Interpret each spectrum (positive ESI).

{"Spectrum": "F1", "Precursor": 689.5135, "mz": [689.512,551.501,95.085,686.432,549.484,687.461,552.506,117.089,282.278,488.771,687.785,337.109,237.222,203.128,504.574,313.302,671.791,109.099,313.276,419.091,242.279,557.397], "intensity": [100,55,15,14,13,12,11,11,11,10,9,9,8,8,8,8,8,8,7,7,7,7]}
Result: Tentative composition C38H74O8P+. This scan alone may not settle the call. RT = 10.0 min

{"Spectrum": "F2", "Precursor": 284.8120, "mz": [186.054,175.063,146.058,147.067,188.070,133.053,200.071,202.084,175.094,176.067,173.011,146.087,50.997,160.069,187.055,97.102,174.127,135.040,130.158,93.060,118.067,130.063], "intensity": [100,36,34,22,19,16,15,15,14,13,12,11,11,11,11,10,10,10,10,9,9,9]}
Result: Unknown. RT = 10.0 min

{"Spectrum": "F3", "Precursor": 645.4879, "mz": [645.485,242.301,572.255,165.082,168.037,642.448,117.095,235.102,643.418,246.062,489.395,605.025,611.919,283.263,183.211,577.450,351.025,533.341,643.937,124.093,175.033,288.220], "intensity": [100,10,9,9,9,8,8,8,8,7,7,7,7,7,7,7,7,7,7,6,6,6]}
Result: Tentative composition C34H70NaO9+. This ion alone may not settle the call. RT = 10.0 min

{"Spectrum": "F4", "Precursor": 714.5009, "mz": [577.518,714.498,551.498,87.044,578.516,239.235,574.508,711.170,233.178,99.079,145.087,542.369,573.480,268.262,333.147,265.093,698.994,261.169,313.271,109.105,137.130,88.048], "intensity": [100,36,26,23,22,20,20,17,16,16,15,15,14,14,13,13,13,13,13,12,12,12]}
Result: Precursor loses C2H8NO4P to 573.480. Fragments with one fitting formula: 87.044 C4H7O2+. RT = 10.1 min

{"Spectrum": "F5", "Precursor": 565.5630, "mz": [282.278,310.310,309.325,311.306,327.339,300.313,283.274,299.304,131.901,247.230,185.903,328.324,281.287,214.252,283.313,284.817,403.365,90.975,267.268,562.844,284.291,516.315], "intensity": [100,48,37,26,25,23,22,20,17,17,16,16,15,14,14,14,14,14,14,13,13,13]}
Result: Composition C36H73N2O2+; not identified further. This scan alone may not settle the call. RT = 10.4 min

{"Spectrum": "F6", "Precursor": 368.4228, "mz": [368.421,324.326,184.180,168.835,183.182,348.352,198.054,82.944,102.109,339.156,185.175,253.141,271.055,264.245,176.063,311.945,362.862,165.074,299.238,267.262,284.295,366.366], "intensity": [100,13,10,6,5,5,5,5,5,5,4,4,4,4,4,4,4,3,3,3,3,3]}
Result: Tentative composition C25H54N+. This scan alone may not settle the call. RT = 10.4 min

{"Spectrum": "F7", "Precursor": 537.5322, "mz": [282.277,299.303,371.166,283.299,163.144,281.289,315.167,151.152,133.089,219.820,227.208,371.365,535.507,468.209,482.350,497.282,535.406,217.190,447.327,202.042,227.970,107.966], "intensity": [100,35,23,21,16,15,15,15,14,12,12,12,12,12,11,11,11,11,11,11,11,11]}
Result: Tentative composition C34H69N2O2+. RT = 10.5 min

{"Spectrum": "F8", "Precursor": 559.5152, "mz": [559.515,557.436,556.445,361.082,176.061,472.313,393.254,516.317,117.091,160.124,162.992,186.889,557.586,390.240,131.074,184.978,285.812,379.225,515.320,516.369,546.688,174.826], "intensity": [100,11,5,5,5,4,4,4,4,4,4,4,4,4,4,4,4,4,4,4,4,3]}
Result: Tentative composition C34H68N2NaO2+. This ion alone may not settle the call. RT = 10.6 min

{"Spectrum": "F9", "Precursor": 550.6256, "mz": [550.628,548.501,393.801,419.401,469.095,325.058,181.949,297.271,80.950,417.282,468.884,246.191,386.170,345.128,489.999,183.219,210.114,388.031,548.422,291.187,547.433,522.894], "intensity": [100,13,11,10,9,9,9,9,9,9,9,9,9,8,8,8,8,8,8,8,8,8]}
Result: Tentative composition C38H80N+. This scan alone may not settle the call. RT = 10.6 min

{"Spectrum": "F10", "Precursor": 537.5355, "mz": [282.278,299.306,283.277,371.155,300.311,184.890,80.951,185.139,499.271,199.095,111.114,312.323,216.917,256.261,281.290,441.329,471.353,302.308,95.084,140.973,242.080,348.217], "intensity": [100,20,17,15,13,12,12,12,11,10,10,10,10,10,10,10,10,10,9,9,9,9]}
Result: Tentative composition C34H69N2O2+. (p = 0.63). RT = 11.1 min.
Annotated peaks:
  m/z 312.323 C20H42NO+
  m/z 299.306 C18H39N2O+
  m/z 282.278 C18H36NO+
  m/z 256.261 C16H34NO+
Ranked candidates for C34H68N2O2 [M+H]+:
  N-[2-(hexadecanoylamino)ethyl]hexadecanamide, CCCCCCCCCCCCCCCC(=O)NCCNC(=O)CCCCCCCCCCCCCCC (0.38)
  2-hexyl-N-[2-(2-hexyldecanoylamino)ethyl]decanamide, CCCCCCCCC(CCCCCC)C(=O)NCCNC(=O)C(CCCCCC)CCCCCCCC (0.03)
  other (0.59)

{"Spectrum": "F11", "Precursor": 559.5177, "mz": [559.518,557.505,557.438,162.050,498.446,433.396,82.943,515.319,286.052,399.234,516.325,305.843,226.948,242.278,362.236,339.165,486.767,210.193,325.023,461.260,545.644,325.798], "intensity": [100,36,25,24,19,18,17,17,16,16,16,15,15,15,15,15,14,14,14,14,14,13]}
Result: Tentative composition C34H68N2NaO2+. This ion alone may not settle the call. Some main peaks are unassigned, so the spectrum may be mixed. RT = 11.1 min

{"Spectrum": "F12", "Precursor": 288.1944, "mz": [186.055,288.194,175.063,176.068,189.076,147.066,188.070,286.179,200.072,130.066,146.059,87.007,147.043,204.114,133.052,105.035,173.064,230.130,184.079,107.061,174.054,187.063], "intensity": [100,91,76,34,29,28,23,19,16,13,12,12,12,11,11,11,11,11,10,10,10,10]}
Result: Tentative composition C18H26NO2+. RT = 11.2 min

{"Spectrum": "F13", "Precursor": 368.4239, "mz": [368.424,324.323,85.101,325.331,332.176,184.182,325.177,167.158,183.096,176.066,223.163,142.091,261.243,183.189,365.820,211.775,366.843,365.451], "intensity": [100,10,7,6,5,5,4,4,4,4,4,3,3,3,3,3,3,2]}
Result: Tentative composition C25H54N+. This scan alone may not settle the call. RT = 11.5 min

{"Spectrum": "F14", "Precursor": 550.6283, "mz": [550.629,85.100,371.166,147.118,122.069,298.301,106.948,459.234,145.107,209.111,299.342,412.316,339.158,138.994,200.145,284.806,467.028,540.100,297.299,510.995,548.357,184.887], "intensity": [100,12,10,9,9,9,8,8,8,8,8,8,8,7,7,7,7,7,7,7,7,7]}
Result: Tentative composition C38H80N+. RT = 11.6 min

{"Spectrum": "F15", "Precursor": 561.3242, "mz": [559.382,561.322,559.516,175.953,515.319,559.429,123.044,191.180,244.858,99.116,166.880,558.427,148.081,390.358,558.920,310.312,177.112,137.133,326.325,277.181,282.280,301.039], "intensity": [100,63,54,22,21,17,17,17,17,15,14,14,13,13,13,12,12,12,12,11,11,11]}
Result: Precursor loses CH2O2 to 515.319. Fragments with one fitting formula: 137.133 C10H17+, 99.116 C7H15+. RT = 11.7 min

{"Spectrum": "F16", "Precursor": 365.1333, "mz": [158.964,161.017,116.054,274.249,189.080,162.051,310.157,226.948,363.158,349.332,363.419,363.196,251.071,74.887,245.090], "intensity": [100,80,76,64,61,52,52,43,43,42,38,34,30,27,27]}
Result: Tentative composition C20H22NaO5+. This scan alone may not settle the call. Some main peaks are unassigned, so the spectrum may be mixed. RT = 11.8 min

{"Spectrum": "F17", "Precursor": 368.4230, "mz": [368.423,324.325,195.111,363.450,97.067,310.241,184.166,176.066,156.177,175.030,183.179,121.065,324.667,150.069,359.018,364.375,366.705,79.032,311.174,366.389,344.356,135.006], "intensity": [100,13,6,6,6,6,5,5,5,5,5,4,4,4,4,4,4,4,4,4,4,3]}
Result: Tentative composition C25H54N+. This scan alone may not settle the call. RT = 12.0 min

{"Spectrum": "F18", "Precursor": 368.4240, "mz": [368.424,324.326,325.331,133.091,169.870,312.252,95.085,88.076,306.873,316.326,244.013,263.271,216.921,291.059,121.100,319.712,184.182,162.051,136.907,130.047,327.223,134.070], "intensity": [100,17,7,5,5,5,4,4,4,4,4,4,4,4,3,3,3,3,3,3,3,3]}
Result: Tentative composition C25H54N+. This scan alone may not settle the call. RT = 13.1 min

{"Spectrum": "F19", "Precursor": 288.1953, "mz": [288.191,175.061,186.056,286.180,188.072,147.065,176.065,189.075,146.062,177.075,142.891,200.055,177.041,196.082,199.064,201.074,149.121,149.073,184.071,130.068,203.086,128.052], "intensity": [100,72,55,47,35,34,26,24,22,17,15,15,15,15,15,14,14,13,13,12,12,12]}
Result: Not annotated. RT = 13.1 min

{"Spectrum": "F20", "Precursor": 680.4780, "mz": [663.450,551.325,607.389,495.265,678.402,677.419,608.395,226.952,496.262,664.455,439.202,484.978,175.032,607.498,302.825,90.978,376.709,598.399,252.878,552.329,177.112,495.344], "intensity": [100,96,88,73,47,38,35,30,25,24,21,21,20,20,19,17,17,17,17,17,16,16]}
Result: Tentative composition C42H67NO4P+. RT = 13.1 min

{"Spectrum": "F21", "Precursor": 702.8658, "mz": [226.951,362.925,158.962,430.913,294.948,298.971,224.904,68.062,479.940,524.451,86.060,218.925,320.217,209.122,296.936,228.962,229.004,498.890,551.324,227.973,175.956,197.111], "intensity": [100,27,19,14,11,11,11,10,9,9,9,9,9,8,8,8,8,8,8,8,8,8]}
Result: Likely salt cluster ion: C10H6O16F6Na9+. This scan alone may not settle the call. (p = 0.89). RT = 13.2 min

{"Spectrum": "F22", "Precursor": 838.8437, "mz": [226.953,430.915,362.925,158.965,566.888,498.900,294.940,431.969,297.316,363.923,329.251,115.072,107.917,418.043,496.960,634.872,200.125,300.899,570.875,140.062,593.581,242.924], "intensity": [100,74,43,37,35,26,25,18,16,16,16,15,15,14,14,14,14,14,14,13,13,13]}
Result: Likely salt cluster ion: C12H12O24Na13+. This scan alone may not settle the call. (p = 0.70). RT = 13.2 min

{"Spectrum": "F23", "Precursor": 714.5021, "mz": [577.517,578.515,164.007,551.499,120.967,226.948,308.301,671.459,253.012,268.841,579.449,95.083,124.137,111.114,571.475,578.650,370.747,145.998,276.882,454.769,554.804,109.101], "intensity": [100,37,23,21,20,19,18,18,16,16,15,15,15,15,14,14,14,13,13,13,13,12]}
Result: C37H74NNaO8P+; most likely C37H74NO8P as [M+Na]+. No structure assigned. This scan alone may not settle the call. (p = 0.70). RT = 13.3 min.
Annotated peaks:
  m/z 671.459 C35H69NaO8P+ (loss of C2H5N)
  m/z 577.517 C35H70NaO4+ (loss of C2H4NO4P)
  m/z 164.007 C2H8NNaO4P+
  m/z 145.998 C2H6NNaO3P+
  m/z 120.967 C2H2O4P+
  m/z 109.101 C8H13+

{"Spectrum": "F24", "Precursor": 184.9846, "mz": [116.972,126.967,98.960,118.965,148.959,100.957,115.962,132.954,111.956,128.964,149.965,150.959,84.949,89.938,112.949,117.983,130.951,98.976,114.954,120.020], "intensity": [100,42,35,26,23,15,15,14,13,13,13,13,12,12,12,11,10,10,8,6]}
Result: Likely inorganic or metal-containing ion. (p = 0.80). RT = 13.4 min

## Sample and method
Acquired on: maXis
Study design: Clinical bacterial isolates from cystic fibrosis patients were grown on Todd Hewitt agar and profiled by LC-MS. Runs include isolates of several species plus blanks and mixed controls.
This injection: run type: blank
Title: CF Strains Todd Hewitt Agar
Keywords: Cystic fibrosis, bacterial isolates
